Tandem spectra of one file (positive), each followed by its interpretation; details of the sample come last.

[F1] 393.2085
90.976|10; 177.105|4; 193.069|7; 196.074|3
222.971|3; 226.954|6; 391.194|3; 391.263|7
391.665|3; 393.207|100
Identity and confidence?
Best ion formula, uncertain: C16H34NaO9+. This ion alone may not settle the call. Eluted at 14.1 min.

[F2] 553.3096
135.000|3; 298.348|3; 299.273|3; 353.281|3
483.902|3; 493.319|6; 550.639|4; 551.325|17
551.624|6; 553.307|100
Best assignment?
The ion is C28H50KO8+. This ion alone may not settle the call. Eluted at 14.2 min.

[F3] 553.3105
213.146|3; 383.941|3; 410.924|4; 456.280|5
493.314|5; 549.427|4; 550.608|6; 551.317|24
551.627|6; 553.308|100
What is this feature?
The ion is C28H50KO8+. This ion alone may not settle the call. Eluted at 14.3 min.

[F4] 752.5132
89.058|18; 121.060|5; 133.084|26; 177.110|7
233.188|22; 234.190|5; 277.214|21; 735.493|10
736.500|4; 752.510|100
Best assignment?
Tentatively CC(C)(C)CC(C)(C)c1ccc(OCCOCCOCCOCCOCCOCCOCCOCCOCCOCCOCCOCCO)cc1 or a related isomer (C38H70O13, [M+NH4]+). Eluted at 14.3 min.
Assigned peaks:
  m/z 89.058 C4H9O2+
  m/z 133.084 C6H13O3+
  m/z 177.110 C8H17O4+
  m/z 233.188 C16H25O+
  m/z 277.214 C18H29O2+
  m/z 735.493 C38H71O13+ (NH3 lost)
  m/z 752.510 precursor
Possible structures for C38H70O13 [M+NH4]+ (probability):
  CC(C)(C)CC(C)(C)c1ccc(OCCOCCOCCOCCOCCOCCOCCOCCOCCOCCOCCOCCO)cc1 (0.46)
  CCCCCCCCc1ccc(OCCOCCOCCOCCOCCOCCOCCOCCOCCOCCOCCOCCO)cc1 (0.12)
  other (0.42)

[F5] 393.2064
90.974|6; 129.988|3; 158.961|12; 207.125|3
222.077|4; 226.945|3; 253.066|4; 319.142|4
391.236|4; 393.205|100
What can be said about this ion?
The ion is C16H34NaO9+. This ion alone may not settle the call. Eluted at 14.2 min.

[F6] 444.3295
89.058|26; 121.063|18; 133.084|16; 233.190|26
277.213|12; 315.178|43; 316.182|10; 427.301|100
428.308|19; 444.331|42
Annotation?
[M+NH4]+ of C24H42O6, probably CC(C)(C)CC(C)(C)c1ccc(OCCOCCOCCOCCOCCO)cc1. Class: Benzene and substituted derivatives. Eluted at 14.3 min.
Assigned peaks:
  m/z 121.063 C8H9O+
  m/z 233.190 C16H25O+ (*CCOc1ccc(C(C)(C)CC(C)(C)C)cc1)
  m/z 315.178 C16H27O6+ (*c1ccc(OCCOCCOCCOCCOCCO)cc1)
  m/z 427.301 C24H43O6+ (NH3 lost)
  m/z 444.331 precursor
Possible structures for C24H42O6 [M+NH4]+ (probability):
  CC(C)(C)CC(C)(C)c1ccc(OCCOCCOCCOCCOCCO)cc1 (0.73)
  CCCCCC(C)(C)c1ccc(OCCOCCOCCOCCOCCO)cc1 (0.05)
  other (0.22)

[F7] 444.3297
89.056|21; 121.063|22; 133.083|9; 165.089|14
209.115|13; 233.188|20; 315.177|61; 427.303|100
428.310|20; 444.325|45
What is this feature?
[M+NH4]+ of C24H42O6, probably CC(C)(C)CC(C)(C)c1ccc(OCCOCCOCCOCCOCCO)cc1. Eluted at 14.3 min.
Assigned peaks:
  m/z 121.063 C8H9O+
  m/z 209.115 C12H17O3+
  m/z 233.188 C16H25O+ (*CCOc1ccc(C(C)(C)CC(C)(C)C)cc1)
  m/z 315.177 C16H27O6+ (*c1ccc(OCCOCCOCCOCCOCCO)cc1)
  m/z 427.303 C24H43O6+ (NH3 lost)
  m/z 444.325 precursor
Possible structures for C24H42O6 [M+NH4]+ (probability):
  CC(C)(C)CC(C)(C)c1ccc(OCCOCCOCCOCCOCCO)cc1 (0.74)
  CCCCCC(C)(C)c1ccc(OCCOCCOCCOCCOCCO)cc1 (0.05)
  other (0.21)

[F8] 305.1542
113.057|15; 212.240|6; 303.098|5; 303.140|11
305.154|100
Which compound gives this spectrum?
Best ion formula, uncertain: C16H22ClN4+. This scan alone may not settle the call. Eluted at 14.3 min.

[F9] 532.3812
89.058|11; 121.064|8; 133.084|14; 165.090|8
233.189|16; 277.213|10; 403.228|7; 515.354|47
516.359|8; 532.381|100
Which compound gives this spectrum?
[M+NH4]+ of C28H50O8, probably CC(C)(C)CC(C)(C)c1ccc(OCCOCCOCCOCCOCCOCCOCCO)cc1. Eluted at 14.2 min.
Assigned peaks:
  m/z 121.064 C8H9O+
  m/z 165.090 C10H13O2+
  m/z 233.189 C16H25O+ (*CCOc1ccc(C(C)(C)CC(C)(C)C)cc1)
  m/z 277.213 C18H29O2+ (*CCOCCOc1ccc(C(C)(C)CC(C)(C)C)cc1)
  m/z 403.228 C20H35O8+ (*c1ccc(OCCOCCOCCOCCOCCOCCOCCO)cc1)
  m/z 515.354 C28H51O8+ (NH3 lost)
  m/z 532.381 precursor
Possible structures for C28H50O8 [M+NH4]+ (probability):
  CC(C)(C)CC(C)(C)c1ccc(OCCOCCOCCOCCOCCOCCOCCO)cc1 (0.76)
  CCCCCC(C)(C)c1ccc(OCCOCCOCCOCCOCCOCCOCCO)cc1 (0.04)
  other (0.20)

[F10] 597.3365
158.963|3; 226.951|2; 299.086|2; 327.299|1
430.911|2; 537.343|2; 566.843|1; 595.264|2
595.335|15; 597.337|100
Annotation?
The ion is C30H54KO9+. This ion alone may not settle the call. Eluted at 14.1 min.

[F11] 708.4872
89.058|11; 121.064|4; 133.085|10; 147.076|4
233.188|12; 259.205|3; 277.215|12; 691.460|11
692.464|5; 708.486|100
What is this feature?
Tentatively Octoxynol-11, CC(C)(C)CC(C)(C)c1ccc(OCCOCCOCCOCCOCCOCCOCCOCCOCCOCCOCCO)cc1 (C36H66O12, [M+NH4]+). Eluted at 14.2 min.
Assigned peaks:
  m/z 89.058 C4H9O2+
  m/z 121.064 C8H9O+
  m/z 133.085 C6H13O3+
  m/z 233.188 C16H25O+
  m/z 259.205 C18H27O+
  m/z 277.215 C18H29O2+
  m/z 691.460 C36H67O12+ (NH3 lost)
  m/z 708.486 precursor
Possible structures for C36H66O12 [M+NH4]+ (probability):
  Octoxynol-11, CC(C)(C)CC(C)(C)c1ccc(OCCOCCOCCOCCOCCOCCOCCOCCOCCOCCOCCO)cc1 (0.51)
  CCCCCCCCc1ccc(OCCOCCOCCOCCOCCOCCOCCOCCOCCOCCOCCO)cc1 (0.11)
  other (0.38)

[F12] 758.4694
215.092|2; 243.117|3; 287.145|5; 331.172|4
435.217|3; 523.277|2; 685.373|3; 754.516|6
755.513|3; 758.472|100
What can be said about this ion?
The ion is C32H72NO18+. This ion alone may not settle the call. Eluted at 14.1 min.

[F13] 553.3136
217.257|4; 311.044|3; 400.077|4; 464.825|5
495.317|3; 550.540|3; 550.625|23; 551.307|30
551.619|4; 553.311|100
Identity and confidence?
Best ion formula, uncertain: C28H50KO8+. This ion alone may not settle the call. Eluted at 14.1 min.

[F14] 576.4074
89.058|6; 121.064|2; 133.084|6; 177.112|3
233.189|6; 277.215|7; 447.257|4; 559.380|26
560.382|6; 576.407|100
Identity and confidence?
[M+NH4]+ of C30H54O9, probably Anapoe-X-114, CC(C)(C)CC(C)(C)c1ccc(OCCOCCOCCOCCOCCOCCOCCOCCO)cc1. Class: Benzene and substituted derivatives. Eluted at 14.2 min.
Assigned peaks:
  m/z 121.064 C8H9O+
  m/z 133.084 C6H13O3+ (*CCOCCOCCO)
  m/z 177.112 C8H17O4+ (*CCOCCOCCOCCO)
  m/z 233.189 C16H25O+ (*CCOc1ccc(C(C)(C)CC(C)(C)C)cc1)
  m/z 277.215 C18H29O2+ (*CCOCCOc1ccc(C(C)(C)CC(C)(C)C)cc1)
  m/z 447.257 C22H39O9+ (*c1ccc(OCCOCCOCCOCCOCCOCCOCCOCCO)cc1)
  m/z 559.380 C30H55O9+ (NH3 lost)
  m/z 576.407 precursor
Possible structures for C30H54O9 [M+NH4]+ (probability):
  Anapoe-X-114, CC(C)(C)CC(C)(C)c1ccc(OCCOCCOCCOCCOCCOCCOCCOCCO)cc1 (0.75)
  CCCCCCCCc1ccc(OCCOCCOCCOCCOCCOCCOCCOCCO)cc1 (0.04)
  other (0.21)

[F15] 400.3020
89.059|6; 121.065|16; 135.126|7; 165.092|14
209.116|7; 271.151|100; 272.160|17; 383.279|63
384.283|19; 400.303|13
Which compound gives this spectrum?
Tentatively Triton X-45(n=4), CC(C)(C)CC(C)(C)c1ccc(OCCOCCOCCOCCO)cc1 (C22H38O5, [M+NH4]+). Class: Benzene and substituted derivatives. Eluted at 14.0 min.
Assigned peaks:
  m/z 121.065 C8H9O+
  m/z 165.092 C10H13O2+
  m/z 209.116 C12H17O3+
  m/z 271.151 C14H23O5+
  m/z 383.279 C22H39O5+ (NH3 lost)
  m/z 400.303 precursor
Possible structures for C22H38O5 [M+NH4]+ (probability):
  Triton X-45(n=4), CC(C)(C)CC(C)(C)c1ccc(OCCOCCOCCOCCO)cc1 (0.65)
  CCCCCC(C)(C)c1ccc(OCCOCCOCCOCCO)cc1 (0.03)
  other (0.32)

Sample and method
Organism or sample type: Citrus sinensis
MS platform: maXis 4G
Sample metadata: extract: ethanol (100%); material: leaf
Dataset: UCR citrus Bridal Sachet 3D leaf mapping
Tags: citrus, orange, HLB, greening, leaf
MassIVE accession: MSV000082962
